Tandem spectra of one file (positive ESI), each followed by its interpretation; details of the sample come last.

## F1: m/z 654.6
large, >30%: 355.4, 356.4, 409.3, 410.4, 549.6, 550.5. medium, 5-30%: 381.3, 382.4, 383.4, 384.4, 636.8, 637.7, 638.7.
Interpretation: Best ion formula, uncertain: C39H76NO6+. A better scan would help confirm this. Eluted at 93.4 min. CE 35.

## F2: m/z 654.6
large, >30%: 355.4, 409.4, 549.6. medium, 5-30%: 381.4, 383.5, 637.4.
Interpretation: Best ion formula, uncertain: C39H76NO6+. A better scan would help confirm this. Eluted at 93.4 min. CE 35.

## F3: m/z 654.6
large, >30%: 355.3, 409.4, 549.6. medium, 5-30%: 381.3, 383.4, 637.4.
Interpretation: Best ion formula, uncertain: C39H76NO6+. A better scan would help confirm this. Eluted at 93.5 min. CE 35.

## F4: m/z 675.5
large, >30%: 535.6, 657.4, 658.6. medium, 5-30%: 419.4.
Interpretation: Best ion formula, uncertain: C37H76N2O6P+. A better scan would help confirm this. Eluted at 93.5 min. CE 35.

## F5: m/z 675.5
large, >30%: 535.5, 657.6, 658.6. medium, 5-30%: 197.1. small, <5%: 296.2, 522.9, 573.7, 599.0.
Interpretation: Likely the lipid PE-Cer 35:1;O2 (C37H75N2O6P, [M+H]+). Eluted at 93.5 min. CE 35.

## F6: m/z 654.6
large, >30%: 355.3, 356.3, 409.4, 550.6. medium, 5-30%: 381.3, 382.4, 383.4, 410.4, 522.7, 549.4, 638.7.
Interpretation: Best ion formula, uncertain: C39H76NO6+. A better scan would help confirm this. Eluted at 93.5 min. CE 35.

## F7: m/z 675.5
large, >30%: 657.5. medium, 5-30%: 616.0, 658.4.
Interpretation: Reads as inorganic or metal-containing ion. Eluted at 93.6 min. CE 35.

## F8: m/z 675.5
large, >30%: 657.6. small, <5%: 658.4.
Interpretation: Reads as inorganic or metal-containing ion. Eluted at 93.6 min. CE 35.

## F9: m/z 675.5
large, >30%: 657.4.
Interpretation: Best ion formula, uncertain: C37H76N2O6P+. A better scan would help confirm this. Eluted at 93.6 min. CE 35.

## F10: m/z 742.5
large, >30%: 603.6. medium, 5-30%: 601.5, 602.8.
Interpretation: Best ion formula, uncertain: C41H77NO8P+. Eluted at 93.7 min. CE 35.

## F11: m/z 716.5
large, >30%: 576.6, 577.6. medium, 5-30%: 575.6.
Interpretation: Best ion formula, uncertain: C39H75NO8P+. A better scan would help confirm this. Eluted at 94.1 min. CE 35.

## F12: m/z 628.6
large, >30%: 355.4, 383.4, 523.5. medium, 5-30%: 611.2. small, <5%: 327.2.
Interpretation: Best ion formula, uncertain: C37H74NO6+. Eluted at 94.6 min. CE 35.

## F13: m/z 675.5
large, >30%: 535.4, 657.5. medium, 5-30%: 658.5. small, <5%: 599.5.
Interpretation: Reads as inorganic or metal-containing ion. Eluted at 94.6 min. CE 35.

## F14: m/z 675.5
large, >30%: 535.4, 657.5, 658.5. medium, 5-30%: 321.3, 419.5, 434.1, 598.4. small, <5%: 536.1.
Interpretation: Reads as inorganic or metal-containing ion. A better scan would help confirm this. Eluted at 94.7 min. CE 35.

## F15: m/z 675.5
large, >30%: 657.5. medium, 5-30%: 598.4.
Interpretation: Reads as inorganic or metal-containing ion. A better scan would help confirm this. Eluted at 94.8 min. CE 35.

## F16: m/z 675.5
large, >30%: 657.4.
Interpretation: Reads as inorganic or metal-containing ion. A better scan would help confirm this. Eluted at 94.8 min. CE 35.

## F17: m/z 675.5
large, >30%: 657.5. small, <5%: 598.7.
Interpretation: Reads as inorganic or metal-containing ion. Eluted at 94.8 min. CE 35.

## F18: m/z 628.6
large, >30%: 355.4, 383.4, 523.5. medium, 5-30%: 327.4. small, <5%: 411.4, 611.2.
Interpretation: Best ion formula, uncertain: C37H74NO6+. A better scan would help confirm this. Eluted at 95.0 min. CE 35.

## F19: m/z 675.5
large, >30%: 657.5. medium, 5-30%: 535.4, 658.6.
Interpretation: Reads as inorganic or metal-containing ion. Eluted at 95.0 min. CE 35.

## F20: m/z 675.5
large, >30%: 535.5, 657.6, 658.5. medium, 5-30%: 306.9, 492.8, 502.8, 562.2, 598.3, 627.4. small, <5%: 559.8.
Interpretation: Reads as inorganic or metal-containing ion. Eluted at 95.1 min. CE 35.

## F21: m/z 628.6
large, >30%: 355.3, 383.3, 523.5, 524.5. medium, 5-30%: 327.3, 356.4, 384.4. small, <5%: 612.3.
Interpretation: Best ion formula, uncertain: C37H74NO6+. Eluted at 95.2 min. CE 35.

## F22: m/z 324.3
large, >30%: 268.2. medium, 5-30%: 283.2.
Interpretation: Best ion formula, uncertain: C20H38NO2+. Eluted at 95.2 min. CE 35.

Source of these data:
Listed for the study as a whole: food metagenome, blank sample
Instrument: LTQ-FT (Thermo Fisher Scientific)
Run details: organism: food metagenome; food: Cheeses (processed)
Data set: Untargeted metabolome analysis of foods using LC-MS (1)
